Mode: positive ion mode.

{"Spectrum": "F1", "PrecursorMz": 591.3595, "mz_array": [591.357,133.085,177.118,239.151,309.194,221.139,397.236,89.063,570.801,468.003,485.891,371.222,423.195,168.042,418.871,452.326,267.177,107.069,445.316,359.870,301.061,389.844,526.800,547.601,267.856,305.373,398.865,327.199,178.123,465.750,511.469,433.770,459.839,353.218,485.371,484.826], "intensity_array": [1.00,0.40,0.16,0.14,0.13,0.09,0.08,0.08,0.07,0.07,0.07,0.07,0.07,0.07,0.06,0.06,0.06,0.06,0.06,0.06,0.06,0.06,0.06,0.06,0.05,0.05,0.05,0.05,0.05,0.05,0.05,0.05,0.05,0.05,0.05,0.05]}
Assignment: Fragment formulas: 309.194 C14H29O7+, 239.151 C10H23O6+, 221.139 C10H21O5+, 133.085 C6H13O3+. [M+H]+ of C26H54O14, probably HO-PEG13-OH, OCCOCCOCCOCCOCCOCCOCCOCCOCCOCCOCCOCCOCCO. tR 3.0 min.

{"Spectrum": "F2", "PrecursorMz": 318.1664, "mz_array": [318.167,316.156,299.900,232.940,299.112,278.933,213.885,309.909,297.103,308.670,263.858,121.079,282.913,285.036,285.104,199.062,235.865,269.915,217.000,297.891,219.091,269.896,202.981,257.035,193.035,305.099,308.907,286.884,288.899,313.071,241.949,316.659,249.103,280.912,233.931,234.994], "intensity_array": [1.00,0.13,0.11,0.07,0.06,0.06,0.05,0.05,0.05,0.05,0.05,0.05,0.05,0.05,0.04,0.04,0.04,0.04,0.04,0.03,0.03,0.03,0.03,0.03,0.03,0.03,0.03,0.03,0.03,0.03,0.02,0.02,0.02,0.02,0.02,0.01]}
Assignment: Best ion formula, uncertain: C16H25NNaO4+. Another ion of the same compound would help confirm this. tR 3.0 min.

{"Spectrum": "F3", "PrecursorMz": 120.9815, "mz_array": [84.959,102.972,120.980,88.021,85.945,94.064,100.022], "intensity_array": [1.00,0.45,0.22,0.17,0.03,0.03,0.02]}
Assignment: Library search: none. No confident formula. Losses from the precursor: H2O to 102.972, 2 H2O to 84.959. tR 3.0 min.

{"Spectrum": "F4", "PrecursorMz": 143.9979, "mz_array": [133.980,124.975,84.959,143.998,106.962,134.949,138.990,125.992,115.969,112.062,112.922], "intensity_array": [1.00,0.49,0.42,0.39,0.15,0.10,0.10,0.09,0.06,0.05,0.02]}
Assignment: Reads as inorganic or metal-containing ion. tR 3.0 min.

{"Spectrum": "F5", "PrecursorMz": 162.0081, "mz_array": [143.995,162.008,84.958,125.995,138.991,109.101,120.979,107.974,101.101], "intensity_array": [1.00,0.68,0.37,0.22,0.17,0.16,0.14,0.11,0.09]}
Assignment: Reads as inorganic or metal-containing ion. A better scan would help confirm this. tR 3.0 min.

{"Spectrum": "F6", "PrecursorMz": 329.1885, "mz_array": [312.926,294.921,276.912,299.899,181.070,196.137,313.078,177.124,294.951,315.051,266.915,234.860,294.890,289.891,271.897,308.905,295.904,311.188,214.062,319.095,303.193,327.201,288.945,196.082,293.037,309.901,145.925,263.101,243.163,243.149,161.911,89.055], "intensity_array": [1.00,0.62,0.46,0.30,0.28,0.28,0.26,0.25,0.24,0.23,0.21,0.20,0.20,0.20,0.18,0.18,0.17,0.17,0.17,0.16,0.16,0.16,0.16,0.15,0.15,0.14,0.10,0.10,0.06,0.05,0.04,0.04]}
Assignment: Best ion formula, uncertain: C19H25N2O3+. A better scan would help confirm this. Much of the strong signal is not assigned to this ion. tR 3.0 min.

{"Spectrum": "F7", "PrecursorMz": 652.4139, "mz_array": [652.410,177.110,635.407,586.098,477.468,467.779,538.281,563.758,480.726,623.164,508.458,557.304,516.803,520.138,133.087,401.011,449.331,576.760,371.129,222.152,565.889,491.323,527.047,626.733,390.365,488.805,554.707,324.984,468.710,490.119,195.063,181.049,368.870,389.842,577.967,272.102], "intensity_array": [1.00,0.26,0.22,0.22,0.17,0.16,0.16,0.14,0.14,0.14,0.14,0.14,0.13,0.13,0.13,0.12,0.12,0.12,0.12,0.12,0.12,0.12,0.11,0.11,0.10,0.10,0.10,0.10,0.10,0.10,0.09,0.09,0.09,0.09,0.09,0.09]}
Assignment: Best ion formula, uncertain: C28H62NO15+. A better scan would help confirm this. Much of the strong signal is not assigned to this ion. tR 3.0 min.

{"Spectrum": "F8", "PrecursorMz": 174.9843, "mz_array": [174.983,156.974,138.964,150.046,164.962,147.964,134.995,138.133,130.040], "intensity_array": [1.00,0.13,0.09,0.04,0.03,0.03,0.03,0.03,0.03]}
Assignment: Reads as inorganic or metal-containing ion. A better scan would help confirm this. tR 3.1 min.

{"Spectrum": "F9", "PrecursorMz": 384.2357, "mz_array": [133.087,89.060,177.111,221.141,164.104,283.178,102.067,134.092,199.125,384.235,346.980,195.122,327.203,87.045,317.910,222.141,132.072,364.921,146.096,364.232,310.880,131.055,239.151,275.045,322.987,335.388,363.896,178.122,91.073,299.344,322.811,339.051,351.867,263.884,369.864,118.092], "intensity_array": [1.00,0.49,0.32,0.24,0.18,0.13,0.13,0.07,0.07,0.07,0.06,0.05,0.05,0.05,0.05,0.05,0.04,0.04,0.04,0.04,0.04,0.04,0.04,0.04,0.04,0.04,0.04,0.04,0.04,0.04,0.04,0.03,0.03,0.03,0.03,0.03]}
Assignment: Best ion formula, uncertain: C18H35NNaO6+. Another ion of the same compound would help confirm this. tR 3.2 min.

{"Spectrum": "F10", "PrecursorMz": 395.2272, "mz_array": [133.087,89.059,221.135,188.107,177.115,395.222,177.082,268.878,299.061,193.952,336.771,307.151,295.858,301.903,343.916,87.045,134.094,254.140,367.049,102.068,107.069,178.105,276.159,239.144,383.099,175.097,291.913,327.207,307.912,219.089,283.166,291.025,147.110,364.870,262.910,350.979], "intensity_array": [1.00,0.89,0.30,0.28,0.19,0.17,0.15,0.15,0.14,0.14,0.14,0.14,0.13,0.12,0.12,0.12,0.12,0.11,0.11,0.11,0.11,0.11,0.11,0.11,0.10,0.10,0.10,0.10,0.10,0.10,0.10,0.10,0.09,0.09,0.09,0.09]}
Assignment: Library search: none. No confident formula. tR 3.2 min.

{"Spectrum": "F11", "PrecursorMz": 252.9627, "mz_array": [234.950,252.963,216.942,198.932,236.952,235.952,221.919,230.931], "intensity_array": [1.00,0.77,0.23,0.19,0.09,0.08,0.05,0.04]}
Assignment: Reads as inorganic or metal-containing ion. tR 3.2 min.

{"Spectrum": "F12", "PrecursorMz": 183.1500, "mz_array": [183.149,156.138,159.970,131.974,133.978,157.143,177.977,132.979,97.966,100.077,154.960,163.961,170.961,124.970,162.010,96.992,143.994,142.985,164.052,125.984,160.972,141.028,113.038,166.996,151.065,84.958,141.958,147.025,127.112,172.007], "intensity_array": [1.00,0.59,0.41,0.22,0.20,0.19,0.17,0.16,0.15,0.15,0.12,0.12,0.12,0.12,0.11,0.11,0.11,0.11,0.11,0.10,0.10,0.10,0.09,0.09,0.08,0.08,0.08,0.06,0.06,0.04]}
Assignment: The ion is C10H19N2O+. A better scan would help confirm this. Much of the strong signal is not assigned to this ion. tR 3.2 min.

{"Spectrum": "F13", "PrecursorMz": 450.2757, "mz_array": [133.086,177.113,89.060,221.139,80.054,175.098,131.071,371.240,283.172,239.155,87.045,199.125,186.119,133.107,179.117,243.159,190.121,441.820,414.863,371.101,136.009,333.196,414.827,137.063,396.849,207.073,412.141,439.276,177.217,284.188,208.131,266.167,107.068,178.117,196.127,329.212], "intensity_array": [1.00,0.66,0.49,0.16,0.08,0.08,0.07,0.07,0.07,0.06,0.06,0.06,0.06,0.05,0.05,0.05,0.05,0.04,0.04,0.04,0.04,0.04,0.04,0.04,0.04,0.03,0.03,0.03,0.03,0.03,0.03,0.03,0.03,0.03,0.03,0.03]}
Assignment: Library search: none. No confident formula. tR 3.4 min.

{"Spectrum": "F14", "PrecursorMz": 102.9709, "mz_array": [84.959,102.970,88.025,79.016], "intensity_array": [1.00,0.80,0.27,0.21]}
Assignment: Reads as inorganic or metal-containing ion. A better scan would help confirm this. tR 3.4 min.

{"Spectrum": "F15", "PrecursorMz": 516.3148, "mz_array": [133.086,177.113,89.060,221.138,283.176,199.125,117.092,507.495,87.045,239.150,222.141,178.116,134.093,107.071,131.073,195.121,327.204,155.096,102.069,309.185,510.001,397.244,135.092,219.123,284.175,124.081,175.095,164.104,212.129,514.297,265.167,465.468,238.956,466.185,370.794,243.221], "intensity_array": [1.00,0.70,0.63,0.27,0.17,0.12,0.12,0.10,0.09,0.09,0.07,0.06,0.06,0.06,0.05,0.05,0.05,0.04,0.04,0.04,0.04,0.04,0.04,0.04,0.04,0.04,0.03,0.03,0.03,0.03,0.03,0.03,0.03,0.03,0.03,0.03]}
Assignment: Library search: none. No confident formula. tR 3.5 min.

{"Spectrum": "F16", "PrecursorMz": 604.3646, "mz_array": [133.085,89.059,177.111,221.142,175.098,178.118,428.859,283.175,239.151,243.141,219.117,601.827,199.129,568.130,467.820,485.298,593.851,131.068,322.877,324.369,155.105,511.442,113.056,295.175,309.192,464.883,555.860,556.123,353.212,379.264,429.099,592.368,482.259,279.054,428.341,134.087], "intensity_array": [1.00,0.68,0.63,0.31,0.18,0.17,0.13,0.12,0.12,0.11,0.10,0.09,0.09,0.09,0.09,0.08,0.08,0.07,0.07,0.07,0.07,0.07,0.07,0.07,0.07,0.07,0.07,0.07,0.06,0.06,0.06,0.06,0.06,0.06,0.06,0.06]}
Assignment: Best ion formula, uncertain: C30H54NO11+. A better scan would help confirm this. tR 3.6 min.

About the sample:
Organism or sample type: Homo sapiens
Acquired on: maXis
Preparation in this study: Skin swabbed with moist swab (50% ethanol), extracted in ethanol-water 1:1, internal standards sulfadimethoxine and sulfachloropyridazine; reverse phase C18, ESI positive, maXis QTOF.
Run details: extract: ethanol-water 1:1; material: facial skin swab; clinical group: healthy; method: C18 reverse phase, ESI positive, maXis
Project: Shiseido skin samples
MassIVE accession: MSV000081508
